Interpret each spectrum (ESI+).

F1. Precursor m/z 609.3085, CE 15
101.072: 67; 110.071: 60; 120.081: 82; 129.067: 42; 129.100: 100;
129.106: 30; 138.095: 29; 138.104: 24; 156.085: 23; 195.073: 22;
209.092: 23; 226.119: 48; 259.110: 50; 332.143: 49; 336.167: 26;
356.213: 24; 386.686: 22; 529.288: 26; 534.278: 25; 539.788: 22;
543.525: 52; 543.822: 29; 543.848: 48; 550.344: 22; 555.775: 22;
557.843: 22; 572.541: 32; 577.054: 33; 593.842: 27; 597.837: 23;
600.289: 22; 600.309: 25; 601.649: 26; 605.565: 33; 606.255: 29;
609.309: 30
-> By mass alone: 120.081 C8H10N+, 101.072 C4H9N2O+. Commonly read as 120.081 (phenylalanine immonium), though other structures fit. No confident formula. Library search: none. The spectrum may be mixed. Retention 9.5 min.

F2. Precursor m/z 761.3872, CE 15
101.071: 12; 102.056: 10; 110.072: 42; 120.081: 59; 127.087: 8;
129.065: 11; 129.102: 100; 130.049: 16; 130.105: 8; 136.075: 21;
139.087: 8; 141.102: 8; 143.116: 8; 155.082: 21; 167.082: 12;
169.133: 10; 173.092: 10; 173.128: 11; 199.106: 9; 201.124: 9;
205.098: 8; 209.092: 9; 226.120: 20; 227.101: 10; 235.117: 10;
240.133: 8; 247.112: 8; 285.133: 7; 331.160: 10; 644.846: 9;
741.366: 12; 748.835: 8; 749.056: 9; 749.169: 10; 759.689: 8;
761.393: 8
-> By mass alone: 155.082 C7H11N2O2+, 130.049 C5H8NO3+, 120.081 C8H10N+. Commonly read as 120.081 (phenylalanine immonium), though other structures fit. No confident formula. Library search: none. The spectrum may be mixed. Retention 10.0 min.

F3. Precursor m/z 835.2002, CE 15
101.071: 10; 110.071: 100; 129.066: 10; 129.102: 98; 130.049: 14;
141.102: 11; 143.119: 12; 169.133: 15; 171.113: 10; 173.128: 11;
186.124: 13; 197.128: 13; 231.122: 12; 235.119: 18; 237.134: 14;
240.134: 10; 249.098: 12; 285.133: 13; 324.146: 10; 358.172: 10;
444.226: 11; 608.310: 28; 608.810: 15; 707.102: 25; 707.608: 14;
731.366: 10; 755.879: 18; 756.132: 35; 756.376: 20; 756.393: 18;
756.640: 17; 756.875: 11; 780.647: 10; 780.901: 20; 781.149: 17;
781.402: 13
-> By mass alone: 143.119 C7H15N2O+, 130.049 C5H8NO3+, 101.071 C4H9N2O+. No confident formula. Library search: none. The spectrum may be mixed. Retention 9.8 min.

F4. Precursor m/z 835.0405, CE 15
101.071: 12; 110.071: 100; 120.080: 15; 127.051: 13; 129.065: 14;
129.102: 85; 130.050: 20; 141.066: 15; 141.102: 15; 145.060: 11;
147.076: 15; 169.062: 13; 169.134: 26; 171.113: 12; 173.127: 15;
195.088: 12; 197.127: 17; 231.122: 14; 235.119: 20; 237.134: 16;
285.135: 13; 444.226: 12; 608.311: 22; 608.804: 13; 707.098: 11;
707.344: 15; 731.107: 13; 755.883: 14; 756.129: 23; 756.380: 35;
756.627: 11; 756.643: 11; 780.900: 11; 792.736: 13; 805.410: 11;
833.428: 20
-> By mass alone: 169.134 C9H17N2O+, 130.050 C5H8NO3+, 110.071 C5H8N3+. Commonly read as 110.071 (histidine immonium), though other structures fit. No confident formula. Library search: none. The spectrum may be mixed. Retention 9.9 min.

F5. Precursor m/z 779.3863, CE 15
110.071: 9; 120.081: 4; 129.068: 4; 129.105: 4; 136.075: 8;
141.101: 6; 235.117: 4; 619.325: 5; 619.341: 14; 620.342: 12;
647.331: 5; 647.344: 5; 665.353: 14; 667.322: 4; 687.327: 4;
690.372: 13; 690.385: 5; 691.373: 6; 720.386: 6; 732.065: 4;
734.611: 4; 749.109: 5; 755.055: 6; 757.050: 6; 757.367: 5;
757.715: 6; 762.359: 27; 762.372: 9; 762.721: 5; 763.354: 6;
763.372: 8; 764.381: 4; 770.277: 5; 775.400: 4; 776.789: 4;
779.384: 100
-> By mass alone: 120.081 C8H10N+, 110.071 C5H8N3+. Commonly read as 120.081 (phenylalanine immonium), 110.071 (histidine immonium), though other structures fit. No confident formula. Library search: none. The spectrum may be mixed. Retention 9.6 min.

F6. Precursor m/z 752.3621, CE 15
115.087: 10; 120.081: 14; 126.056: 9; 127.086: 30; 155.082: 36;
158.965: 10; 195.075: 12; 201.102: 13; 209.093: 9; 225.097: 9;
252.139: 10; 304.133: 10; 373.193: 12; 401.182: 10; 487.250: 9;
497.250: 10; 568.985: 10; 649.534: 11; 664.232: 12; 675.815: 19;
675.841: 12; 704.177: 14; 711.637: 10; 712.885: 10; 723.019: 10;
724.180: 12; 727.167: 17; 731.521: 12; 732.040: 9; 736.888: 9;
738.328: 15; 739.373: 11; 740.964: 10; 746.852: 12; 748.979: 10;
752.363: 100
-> By mass alone: 126.056 C6H8NO2+, 120.081 C8H10N+, 115.087 C5H11N2O+. Commonly read as 120.081 (phenylalanine immonium), though other structures fit. No confident formula. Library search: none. The spectrum may be mixed. Retention 9.3 min.

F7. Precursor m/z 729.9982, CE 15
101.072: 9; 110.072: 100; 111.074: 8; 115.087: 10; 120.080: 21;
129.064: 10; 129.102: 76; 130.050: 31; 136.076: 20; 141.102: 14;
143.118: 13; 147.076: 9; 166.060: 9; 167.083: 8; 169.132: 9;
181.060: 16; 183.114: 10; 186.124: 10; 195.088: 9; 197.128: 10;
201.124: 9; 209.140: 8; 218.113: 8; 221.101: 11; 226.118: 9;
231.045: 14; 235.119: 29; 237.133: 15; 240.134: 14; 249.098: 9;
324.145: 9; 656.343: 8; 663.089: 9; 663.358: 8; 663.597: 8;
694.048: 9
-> By mass alone: 130.050 C5H8NO3+, 129.102 C6H13N2O+, 120.080 C8H10N+. Commonly read as 120.080 (phenylalanine immonium), though other structures fit. No confident formula. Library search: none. The spectrum may be mixed. Retention 9.8 min.

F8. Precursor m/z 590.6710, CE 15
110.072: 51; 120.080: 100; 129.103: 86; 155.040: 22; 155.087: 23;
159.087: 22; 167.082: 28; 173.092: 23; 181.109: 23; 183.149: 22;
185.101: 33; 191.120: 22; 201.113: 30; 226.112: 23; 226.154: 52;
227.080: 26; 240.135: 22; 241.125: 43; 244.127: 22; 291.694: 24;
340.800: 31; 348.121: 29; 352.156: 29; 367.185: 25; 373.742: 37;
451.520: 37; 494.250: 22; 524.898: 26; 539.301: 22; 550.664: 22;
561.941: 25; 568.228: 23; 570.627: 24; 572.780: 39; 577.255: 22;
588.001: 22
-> By mass alone: 167.082 C8H11N2O2+, 129.103 C6H13N2O+, 120.080 C8H10N+. Commonly read as 120.080 (phenylalanine immonium), though other structures fit. No confident formula. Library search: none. The spectrum may be mixed. Retention 9.6 min.

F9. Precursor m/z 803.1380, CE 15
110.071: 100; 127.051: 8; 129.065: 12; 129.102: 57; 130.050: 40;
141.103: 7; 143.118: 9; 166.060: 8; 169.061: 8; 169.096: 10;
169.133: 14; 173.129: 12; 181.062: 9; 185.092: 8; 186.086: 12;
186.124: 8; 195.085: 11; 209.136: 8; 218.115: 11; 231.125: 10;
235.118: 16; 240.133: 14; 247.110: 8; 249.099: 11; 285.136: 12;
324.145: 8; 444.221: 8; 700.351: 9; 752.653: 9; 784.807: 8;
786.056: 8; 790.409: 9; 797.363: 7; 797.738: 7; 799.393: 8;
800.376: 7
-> By mass alone: 143.118 C7H15N2O+, 130.050 C5H8NO3+, 110.071 C5H8N3+. Commonly read as 110.071 (histidine immonium), though other structures fit. No confident formula. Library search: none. The spectrum may be mixed. Retention 9.7 min.

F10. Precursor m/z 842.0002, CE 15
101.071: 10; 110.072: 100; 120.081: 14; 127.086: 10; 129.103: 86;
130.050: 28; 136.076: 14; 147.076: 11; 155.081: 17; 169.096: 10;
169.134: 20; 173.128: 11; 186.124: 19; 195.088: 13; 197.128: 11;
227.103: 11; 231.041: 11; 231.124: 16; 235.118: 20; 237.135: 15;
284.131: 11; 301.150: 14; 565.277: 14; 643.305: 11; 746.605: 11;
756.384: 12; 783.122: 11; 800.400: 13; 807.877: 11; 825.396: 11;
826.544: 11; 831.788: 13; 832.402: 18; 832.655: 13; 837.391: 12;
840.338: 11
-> By mass alone: 130.050 C5H8NO3+, 129.103 C6H13N2O+, 120.081 C8H10N+. No confident formula. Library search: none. The spectrum may be mixed. Retention 9.8 min.

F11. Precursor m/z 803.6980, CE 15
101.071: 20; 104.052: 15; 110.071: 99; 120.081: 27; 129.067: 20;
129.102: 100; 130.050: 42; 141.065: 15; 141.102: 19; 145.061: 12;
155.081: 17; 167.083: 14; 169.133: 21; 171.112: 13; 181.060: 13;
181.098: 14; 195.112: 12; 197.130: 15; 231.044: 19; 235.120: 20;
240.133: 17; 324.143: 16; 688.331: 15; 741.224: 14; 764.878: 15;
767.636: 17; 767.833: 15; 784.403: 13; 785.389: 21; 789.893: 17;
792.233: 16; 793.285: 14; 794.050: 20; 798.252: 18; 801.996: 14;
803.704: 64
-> By mass alone: 130.050 C5H8NO3+, 129.102 C6H13N2O+, 110.071 C5H8N3+. Commonly read as 110.071 (histidine immonium), though other structures fit. No confident formula. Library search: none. The spectrum may be mixed. Retention 9.9 min.

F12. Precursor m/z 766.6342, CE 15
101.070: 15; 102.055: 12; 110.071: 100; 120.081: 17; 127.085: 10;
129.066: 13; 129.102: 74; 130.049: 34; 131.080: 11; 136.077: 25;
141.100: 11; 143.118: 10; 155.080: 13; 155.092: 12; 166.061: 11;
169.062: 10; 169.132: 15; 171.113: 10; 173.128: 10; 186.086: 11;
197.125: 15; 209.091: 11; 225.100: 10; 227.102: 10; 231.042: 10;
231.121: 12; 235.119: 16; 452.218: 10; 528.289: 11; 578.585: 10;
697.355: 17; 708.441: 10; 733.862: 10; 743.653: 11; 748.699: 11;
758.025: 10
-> By mass alone: 130.049 C5H8NO3+, 120.081 C8H10N+, 101.070 C4H9N2O+. Commonly read as 120.081 (phenylalanine immonium), though other structures fit. No confident formula. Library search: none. The spectrum may be mixed. Retention 9.9 min.

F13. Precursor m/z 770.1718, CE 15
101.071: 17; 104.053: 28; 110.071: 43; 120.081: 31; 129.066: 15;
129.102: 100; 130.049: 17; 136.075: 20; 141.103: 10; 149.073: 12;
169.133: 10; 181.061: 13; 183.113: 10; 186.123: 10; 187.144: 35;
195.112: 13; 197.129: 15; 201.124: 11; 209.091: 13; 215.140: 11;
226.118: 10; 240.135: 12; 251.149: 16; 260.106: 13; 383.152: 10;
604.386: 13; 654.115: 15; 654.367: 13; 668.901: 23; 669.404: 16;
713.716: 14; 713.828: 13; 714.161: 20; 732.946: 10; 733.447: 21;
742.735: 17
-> By mass alone: 120.081 C8H10N+, 110.071 C5H8N3+, 101.071 C4H9N2O+. Commonly read as 120.081 (phenylalanine immonium), 110.071 (histidine immonium), though other structures fit. No confident formula. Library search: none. The spectrum may be mixed. Retention 10.0 min.

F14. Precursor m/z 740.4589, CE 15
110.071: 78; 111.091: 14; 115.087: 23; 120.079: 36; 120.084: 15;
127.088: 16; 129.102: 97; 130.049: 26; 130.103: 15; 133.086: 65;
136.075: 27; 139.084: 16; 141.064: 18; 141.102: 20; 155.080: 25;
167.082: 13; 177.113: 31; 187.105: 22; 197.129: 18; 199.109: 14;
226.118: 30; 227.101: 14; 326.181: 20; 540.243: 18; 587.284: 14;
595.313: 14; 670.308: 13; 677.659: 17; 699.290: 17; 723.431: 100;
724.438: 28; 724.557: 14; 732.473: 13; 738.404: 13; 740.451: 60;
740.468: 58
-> By mass alone: 130.049 C5H8NO3+, 115.087 C5H11N2O+, 110.071 C5H8N3+. Commonly read as 110.071 (histidine immonium), though other structures fit. No confident formula. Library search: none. The spectrum may be mixed. Retention 10.0 min.

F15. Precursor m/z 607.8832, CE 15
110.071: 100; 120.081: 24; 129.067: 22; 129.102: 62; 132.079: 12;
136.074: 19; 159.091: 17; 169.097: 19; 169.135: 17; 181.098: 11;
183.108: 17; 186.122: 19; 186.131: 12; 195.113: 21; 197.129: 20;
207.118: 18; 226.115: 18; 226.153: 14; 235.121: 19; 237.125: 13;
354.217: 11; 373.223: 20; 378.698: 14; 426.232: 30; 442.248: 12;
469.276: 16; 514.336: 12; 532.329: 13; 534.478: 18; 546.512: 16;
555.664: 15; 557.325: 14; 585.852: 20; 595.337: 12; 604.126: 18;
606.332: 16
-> By mass alone: 159.091 C10H11N2+, 120.081 C8H10N+. Commonly read as 159.091 (tryptophan immonium), 120.081 (phenylalanine immonium), though other structures fit. No confident formula. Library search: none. The spectrum may be mixed. Retention 9.6 min.

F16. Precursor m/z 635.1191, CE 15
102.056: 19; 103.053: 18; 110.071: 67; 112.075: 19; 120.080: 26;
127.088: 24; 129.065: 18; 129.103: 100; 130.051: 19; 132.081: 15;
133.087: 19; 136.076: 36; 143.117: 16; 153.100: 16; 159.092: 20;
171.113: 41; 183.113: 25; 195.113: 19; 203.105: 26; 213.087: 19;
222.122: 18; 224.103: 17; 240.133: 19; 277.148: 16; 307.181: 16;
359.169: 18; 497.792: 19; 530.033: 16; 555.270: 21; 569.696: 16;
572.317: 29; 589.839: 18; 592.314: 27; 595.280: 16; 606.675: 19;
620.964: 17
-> By mass alone: 136.076 C8H10NO+, 129.103 C6H13N2O+, 110.071 C5H8N3+. Commonly read as 136.076 (tyrosine immonium), 110.071 (histidine immonium), though other structures fit. No confident formula. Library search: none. The spectrum may be mixed. Retention 9.7 min.

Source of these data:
Instrument: Waters SYNAPT G2-S
